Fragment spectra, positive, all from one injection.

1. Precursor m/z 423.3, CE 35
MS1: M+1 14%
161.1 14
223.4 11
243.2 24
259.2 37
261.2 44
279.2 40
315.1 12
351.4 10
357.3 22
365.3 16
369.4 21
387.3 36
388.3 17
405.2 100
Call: Best ion formula, uncertain: C24H39O6+. This spectrum alone may not be enough to confirm it. Eluted at 5202 s.

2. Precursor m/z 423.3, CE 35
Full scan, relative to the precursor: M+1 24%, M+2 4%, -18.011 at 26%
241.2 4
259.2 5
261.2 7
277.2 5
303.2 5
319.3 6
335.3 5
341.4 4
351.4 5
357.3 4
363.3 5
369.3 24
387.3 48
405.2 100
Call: Best ion formula, uncertain: C24H39O6+. This spectrum alone may not be enough to confirm it. Eluted at 5142 s.

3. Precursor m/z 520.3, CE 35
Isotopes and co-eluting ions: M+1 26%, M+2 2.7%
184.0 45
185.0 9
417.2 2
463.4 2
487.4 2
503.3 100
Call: Best ion formula, uncertain: C26H51NO7P+. This spectrum alone may not be enough to confirm it. Eluted at 5197 s.

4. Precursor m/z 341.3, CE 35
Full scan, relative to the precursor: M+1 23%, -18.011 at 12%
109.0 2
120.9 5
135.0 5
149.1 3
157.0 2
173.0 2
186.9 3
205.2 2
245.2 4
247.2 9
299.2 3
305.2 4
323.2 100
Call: Best ion formula, uncertain: C23H33O2+. This spectrum alone may not be enough to confirm it. Eluted at 5217 s.

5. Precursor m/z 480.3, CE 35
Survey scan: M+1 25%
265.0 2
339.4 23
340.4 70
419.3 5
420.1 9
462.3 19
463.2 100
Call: Best ion formula, uncertain: C23H47NO7P+. This spectrum alone may not be enough to confirm it. Eluted at 5176 s.

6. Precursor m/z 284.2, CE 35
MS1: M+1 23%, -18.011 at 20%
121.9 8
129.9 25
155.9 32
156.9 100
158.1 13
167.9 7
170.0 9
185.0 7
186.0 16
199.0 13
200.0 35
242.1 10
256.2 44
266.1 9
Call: Best ion formula, uncertain: C19H26NO+. This spectrum alone may not be enough to confirm it. Eluted at 5220 s.

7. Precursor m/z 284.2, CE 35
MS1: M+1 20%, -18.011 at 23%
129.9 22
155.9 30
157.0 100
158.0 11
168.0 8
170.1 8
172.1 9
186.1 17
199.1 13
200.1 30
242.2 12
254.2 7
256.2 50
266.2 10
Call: Best ion formula, uncertain: C19H26NO+. This spectrum alone may not be enough to confirm it. Eluted at 5258 s.

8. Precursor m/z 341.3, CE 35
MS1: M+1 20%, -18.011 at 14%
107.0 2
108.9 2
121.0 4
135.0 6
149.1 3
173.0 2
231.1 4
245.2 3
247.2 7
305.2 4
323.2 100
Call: Best ion formula, uncertain: C23H33O2+. This spectrum alone may not be enough to confirm it. Eluted at 5127 s.

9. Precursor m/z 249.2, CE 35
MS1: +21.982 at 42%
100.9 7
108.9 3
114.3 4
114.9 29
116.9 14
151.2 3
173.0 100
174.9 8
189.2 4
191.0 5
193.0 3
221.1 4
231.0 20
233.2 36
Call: Best ion formula, uncertain: C13H29O4+. This spectrum alone may not be enough to confirm it. Eluted at 5210 s.

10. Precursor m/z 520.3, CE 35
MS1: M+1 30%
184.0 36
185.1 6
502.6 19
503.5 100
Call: Best ion formula, uncertain: C26H51NO7P+. This spectrum alone may not be enough to confirm it. Eluted at 5169 s.

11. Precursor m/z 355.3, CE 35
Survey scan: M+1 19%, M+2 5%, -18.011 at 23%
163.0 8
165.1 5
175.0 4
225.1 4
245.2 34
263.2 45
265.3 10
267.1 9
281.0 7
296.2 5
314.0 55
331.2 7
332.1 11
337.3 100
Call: Best ion formula, uncertain: C21H39O4+. This spectrum alone may not be enough to confirm it. Eluted at 5153 s.

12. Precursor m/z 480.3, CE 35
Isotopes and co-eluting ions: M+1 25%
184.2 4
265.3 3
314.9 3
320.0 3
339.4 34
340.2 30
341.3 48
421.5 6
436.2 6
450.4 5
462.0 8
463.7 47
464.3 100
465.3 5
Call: Best ion formula, uncertain: C23H47NO7P+. This spectrum alone may not be enough to confirm it. Estimated probability 0.71. Eluted at 5183 s.

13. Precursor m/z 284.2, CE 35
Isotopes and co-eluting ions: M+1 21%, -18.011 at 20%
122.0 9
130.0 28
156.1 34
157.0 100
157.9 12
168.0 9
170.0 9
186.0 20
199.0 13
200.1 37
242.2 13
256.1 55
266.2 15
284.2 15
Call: Best ion formula, uncertain: C19H26NO+. This spectrum alone may not be enough to confirm it. Eluted at 5217 s.

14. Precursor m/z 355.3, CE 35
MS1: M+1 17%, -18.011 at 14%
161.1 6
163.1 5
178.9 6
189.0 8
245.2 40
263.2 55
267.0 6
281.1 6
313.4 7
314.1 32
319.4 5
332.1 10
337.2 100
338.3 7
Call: Best ion formula, uncertain: C21H39O4+. This spectrum alone may not be enough to confirm it. Eluted at 5156 s.

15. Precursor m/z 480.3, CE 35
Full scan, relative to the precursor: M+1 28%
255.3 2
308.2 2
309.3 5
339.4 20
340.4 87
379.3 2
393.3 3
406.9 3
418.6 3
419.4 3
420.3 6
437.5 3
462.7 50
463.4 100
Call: Best ion formula, uncertain: C23H47NO7P+. This spectrum alone may not be enough to confirm it. Eluted at 5169 s.

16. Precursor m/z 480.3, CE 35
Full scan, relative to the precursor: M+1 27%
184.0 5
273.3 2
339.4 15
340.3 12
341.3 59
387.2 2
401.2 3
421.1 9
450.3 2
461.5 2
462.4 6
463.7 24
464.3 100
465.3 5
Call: Best ion formula, uncertain: C23H47NO7P+. This spectrum alone may not be enough to confirm it. Estimated probability 0.73. Eluted at 5190 s.

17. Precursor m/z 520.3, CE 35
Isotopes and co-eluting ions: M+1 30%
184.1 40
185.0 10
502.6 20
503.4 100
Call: Best ion formula, uncertain: C26H51NO7P+. This spectrum alone may not be enough to confirm it. Eluted at 5193 s.

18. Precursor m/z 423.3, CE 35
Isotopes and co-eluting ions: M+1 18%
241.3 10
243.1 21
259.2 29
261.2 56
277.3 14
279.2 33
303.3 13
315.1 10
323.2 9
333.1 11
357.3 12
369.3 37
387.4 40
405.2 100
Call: Best ion formula, uncertain: C24H39O6+. This spectrum alone may not be enough to confirm it. Eluted at 5180 s.

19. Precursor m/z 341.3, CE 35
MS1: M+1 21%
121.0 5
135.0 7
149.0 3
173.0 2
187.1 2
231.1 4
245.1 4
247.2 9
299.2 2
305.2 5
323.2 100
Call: Best ion formula, uncertain: C23H33O2+. This spectrum alone may not be enough to confirm it. Eluted at 5168 s.

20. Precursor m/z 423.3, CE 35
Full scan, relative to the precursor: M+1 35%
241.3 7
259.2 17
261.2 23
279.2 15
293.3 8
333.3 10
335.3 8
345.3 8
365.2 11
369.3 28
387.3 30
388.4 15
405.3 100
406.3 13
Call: Best ion formula, uncertain: C24H39O6+. This spectrum alone may not be enough to confirm it. Eluted at 5205 s.

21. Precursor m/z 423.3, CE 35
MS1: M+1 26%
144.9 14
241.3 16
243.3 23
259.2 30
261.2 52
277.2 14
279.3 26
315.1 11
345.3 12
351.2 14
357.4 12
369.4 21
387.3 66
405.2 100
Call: Best ion formula, uncertain: C24H39O6+. This spectrum alone may not be enough to confirm it. Eluted at 5177 s.

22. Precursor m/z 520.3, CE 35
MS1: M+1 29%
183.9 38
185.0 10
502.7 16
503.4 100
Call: Best ion formula, uncertain: C26H51NO7P+. This spectrum alone may not be enough to confirm it. Eluted at 5152 s.

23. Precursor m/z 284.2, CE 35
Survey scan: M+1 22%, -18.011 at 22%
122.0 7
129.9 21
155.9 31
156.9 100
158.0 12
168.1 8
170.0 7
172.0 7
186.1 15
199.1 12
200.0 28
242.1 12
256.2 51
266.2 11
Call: Best ion formula, uncertain: C19H26NO+. This spectrum alone may not be enough to confirm it. Eluted at 5254 s.

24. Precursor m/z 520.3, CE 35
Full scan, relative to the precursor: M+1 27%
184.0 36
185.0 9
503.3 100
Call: Best ion formula, uncertain: C26H51NO7P+. This spectrum alone may not be enough to confirm it. Eluted at 5190 s.

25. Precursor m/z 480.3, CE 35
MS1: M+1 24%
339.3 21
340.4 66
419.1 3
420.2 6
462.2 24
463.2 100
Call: Best ion formula, uncertain: C23H47NO7P+. This spectrum alone may not be enough to confirm it. Eluted at 5173 s.

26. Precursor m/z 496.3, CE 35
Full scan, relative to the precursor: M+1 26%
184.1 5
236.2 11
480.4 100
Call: Best ion formula, uncertain: C24H51NO7P+. This spectrum alone may not be enough to confirm it. Eluted at 5262 s.

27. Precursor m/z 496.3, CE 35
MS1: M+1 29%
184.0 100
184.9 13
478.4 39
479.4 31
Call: Best ion formula, uncertain: C24H51NO7P+. This spectrum alone may not be enough to confirm it. Eluted at 5258 s.

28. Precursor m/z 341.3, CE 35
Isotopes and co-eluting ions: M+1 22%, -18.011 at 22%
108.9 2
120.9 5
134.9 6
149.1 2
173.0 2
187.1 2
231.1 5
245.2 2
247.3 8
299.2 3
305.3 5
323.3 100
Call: Best ion formula, uncertain: C23H33O2+. This spectrum alone may not be enough to confirm it. Eluted at 5137 s.

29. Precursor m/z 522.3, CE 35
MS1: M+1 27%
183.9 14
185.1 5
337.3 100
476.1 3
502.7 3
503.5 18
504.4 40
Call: Best ion formula, uncertain: C24H45NO9P+. This spectrum alone may not be enough to confirm it. Estimated probability 0.76. Eluted at 5133 s.

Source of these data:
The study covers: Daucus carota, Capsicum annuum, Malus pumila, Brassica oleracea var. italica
Acquired on: LTQ-FT (Thermo Fisher Scientific)
Sample metadata: tissue: root; isolate: KDRI2022_SE62_KP003; organism: Daucus carota
Study: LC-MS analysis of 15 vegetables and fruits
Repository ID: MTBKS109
